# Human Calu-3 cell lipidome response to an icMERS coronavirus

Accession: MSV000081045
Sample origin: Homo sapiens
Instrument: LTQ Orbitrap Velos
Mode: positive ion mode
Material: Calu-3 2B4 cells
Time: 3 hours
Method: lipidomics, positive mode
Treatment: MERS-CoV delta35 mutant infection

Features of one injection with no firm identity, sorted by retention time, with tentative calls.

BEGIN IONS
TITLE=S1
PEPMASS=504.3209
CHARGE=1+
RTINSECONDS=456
128.1067 11
319.1087 11 C17H20O4P+ (loss of C12H27N)
375.1715 100 C21H28O4P+ (loss of C8H19N)
377.2617 7
431.2335 43 C25H36O4P+ (loss of C4H11N)
487.2971 6 C29H44O4P+ (loss of NH3)
END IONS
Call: Best ion formula, uncertain: C29H47NO4P+.
Possible structures for C29H43O4P [M+NH4]+ (probability): CC(C)(C)c1cc2c(c(C(C)(C)C)c1)OP(=O)(O)Oc1c(cc(C(C)(C)C)cc1C(C)(C)C)C2 (0.47); other (0.53)

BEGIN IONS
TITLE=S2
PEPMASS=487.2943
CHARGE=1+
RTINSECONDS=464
319.1087 20 C17H20O4P+ (loss of C12H24)
375.1714 100 C21H28O4P+ (loss of C8H16)
431.2331 14 C25H36O4P+ (loss of C4H8)
END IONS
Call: Tentatively CC(C)(C)c1cc2c(c(C(C)(C)C)c1)OP(=O)(O)Oc1c(cc(C(C)(C)C)cc1C(C)(C)C)C2 (C29H43O4P, [M+H]+).
Possible structures for C29H43O4P [M+H]+ (probability): CC(C)(C)c1cc2c(c(C(C)(C)C)c1)OP(=O)(O)Oc1c(cc(C(C)(C)C)cc1C(C)(C)C)C2 (0.53); CC(C)(C)c1ccc2c(C(C)(C)C)c1Cc1c(C(C)(C)C)ccc(c1C(C)(C)C)OP(=O)(O)O2 (0.04); COP1(=O)Oc2c(cc(C(C)(C)C)cc2C(C)(C)C)-c2cc(C(C)(C)C)cc(C(C)(C)C)c2O1 (0.04); CC(C)(C)c1cc2c(c(C(C)(C)C)c1)Cc1c(cc(C(C)(C)C)cc1C(C)(C)C)OP(=O)(O)O2 (0.04); other (0.35)

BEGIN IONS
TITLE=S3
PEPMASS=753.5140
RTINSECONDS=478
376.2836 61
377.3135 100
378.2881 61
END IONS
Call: Formula candidates: C41H74N2O8P+ (score 0.10, explains 96%).

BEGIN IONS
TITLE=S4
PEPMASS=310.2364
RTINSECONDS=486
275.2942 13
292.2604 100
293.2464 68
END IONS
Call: Composition C18H32NO3+; not identified further. A better scan would help confirm this. Much of the strong signal is not assigned to this ion.

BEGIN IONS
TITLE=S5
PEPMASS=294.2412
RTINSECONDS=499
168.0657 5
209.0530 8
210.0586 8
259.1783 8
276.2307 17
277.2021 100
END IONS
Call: Best ion formula, uncertain: C18H32NO2+.

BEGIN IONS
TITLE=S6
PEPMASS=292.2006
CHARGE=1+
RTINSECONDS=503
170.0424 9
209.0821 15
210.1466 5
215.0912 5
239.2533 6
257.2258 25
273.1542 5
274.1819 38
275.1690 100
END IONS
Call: Composition C16H26N3O2+; not identified further. A better scan would help confirm this. Much of the strong signal is not assigned to this ion.

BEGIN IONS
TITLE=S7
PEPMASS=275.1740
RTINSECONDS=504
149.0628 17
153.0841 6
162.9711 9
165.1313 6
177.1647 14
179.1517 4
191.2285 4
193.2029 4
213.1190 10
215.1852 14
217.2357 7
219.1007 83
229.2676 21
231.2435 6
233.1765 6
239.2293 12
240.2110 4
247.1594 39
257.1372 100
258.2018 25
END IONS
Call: Best ion formula, uncertain: C16H23N2O2+. A better scan would help confirm this. Much of the strong signal is not assigned to this ion.

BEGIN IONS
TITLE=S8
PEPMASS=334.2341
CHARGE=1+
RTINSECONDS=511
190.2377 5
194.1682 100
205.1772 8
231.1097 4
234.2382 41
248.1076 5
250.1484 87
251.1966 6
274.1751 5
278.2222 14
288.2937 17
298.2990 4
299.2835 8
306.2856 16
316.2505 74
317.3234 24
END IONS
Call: Composition C18H33NNaO3+; not identified further. This ion alone may not settle the call.

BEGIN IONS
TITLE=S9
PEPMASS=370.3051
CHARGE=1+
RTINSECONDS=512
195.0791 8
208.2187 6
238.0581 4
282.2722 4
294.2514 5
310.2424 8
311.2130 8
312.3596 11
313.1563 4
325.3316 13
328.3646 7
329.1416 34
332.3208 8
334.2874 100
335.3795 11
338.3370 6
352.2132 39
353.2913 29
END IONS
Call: Best ion formula, uncertain: C20H40N3O3+. A better scan would help confirm this. Much of the strong signal is not assigned to this ion.

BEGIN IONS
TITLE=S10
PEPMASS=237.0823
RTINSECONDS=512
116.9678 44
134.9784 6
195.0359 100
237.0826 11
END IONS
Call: Likely calcium adduct ion: CaC8H21O3S+.

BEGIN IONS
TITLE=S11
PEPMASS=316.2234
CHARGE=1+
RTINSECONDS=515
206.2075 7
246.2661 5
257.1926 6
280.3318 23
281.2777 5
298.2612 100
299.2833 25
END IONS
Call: Best ion formula, uncertain: C18H31NNaO2+. This ion alone may not settle the call. Much of the strong signal is not assigned to this ion.

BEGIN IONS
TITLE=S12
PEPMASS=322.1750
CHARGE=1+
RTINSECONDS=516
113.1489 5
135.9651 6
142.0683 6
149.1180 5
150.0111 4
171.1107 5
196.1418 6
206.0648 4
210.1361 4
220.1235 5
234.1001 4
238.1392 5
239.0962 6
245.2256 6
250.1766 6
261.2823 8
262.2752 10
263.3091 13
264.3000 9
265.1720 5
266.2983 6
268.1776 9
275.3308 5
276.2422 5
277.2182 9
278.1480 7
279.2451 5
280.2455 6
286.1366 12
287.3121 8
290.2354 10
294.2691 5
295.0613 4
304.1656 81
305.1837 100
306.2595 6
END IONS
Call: Best ion formula, uncertain: C16H24N3O4+. A better scan would help confirm this. Much of the strong signal is not assigned to this ion.

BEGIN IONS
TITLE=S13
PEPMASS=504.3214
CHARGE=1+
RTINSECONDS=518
319.1091 7 C17H20O4P+ (loss of C12H27N)
375.1715 100 C21H28O4P+ (loss of C8H19N)
431.2336 65 C25H36O4P+ (loss of C4H11N)
487.2965 21 C29H44O4P+ (loss of NH3)
END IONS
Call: Best ion formula, uncertain: C29H47NO4P+.
Possible structures for C29H43O4P [M+NH4]+ (probability): CC(C)(C)c1cc2c(c(C(C)(C)C)c1)OP(=O)(O)Oc1c(cc(C(C)(C)C)cc1C(C)(C)C)C2 (0.47); other (0.53)

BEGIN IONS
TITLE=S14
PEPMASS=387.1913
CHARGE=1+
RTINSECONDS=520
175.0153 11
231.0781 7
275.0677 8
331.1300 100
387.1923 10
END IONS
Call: Losses from the precursor: C4H8 to 331.1300. Formula candidates: C19H32O6P+ (score 0.55, explains 100%); C24H28NaO3+ (score 0.09, explains 100%). Under C19H32O6P+: peaks explained: 331.1300 C15H24O6P+, 275.0677 C11H16O6P+, 231.0781 C10H16O4P+, 175.0153 C6H8O4P+.

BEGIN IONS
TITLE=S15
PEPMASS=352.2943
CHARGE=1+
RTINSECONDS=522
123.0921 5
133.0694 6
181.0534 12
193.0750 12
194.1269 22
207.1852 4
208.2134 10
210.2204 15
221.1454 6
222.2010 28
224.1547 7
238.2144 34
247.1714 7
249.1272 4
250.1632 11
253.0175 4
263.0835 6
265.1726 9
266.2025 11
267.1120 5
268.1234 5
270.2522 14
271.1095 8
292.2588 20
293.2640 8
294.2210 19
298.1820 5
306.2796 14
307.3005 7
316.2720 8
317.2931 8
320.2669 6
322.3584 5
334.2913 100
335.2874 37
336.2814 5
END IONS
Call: Best ion formula, uncertain: C20H38N3O2+. A better scan would help confirm this. Much of the strong signal is not assigned to this ion.

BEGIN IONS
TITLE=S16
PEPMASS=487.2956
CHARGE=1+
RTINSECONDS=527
319.1089 18 C17H20O4P+ (loss of C12H24)
375.1715 100 C21H28O4P+ (loss of C8H16)
431.2335 14 C25H36O4P+ (loss of C4H8)
END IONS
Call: Tentatively CC(C)(C)c1cc2c(c(C(C)(C)C)c1)OP(=O)(O)Oc1c(cc(C(C)(C)C)cc1C(C)(C)C)C2 (C29H43O4P, [M+H]+).
Possible structures for C29H43O4P [M+H]+ (probability): CC(C)(C)c1cc2c(c(C(C)(C)C)c1)OP(=O)(O)Oc1c(cc(C(C)(C)C)cc1C(C)(C)C)C2 (0.54); CC(C)(C)c1ccc2c(C(C)(C)C)c1Cc1c(C(C)(C)C)ccc(c1C(C)(C)C)OP(=O)(O)O2 (0.04); COP1(=O)Oc2c(cc(C(C)(C)C)cc2C(C)(C)C)-c2cc(C(C)(C)C)cc(C(C)(C)C)c2O1 (0.04); CC(C)(C)c1cc2c(c(C(C)(C)C)c1)Cc1c(cc(C(C)(C)C)cc1C(C)(C)C)OP(=O)(O)O2 (0.04); other (0.34)
